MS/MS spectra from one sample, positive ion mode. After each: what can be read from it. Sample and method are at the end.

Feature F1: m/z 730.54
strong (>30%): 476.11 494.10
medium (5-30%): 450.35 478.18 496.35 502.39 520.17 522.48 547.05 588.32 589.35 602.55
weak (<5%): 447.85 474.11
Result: Tentative composition C40H77NO8P+. Retention 1137 s.

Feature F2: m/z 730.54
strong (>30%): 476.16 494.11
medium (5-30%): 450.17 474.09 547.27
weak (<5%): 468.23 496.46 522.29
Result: Tentative composition C40H77NO8P+. This scan alone may not settle the call. Retention 1139 s.

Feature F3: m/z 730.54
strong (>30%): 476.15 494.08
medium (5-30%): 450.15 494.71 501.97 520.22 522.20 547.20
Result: Tentative composition C40H77NO8P+. This scan alone may not settle the call. Retention 1140 s.

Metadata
Organism: Homo sapiens
Preparation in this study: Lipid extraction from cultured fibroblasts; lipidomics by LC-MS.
This injection: material: fibroblast cells; treatment: human cytomegalovirus infection; genotype: PEX3 knockdown
Title: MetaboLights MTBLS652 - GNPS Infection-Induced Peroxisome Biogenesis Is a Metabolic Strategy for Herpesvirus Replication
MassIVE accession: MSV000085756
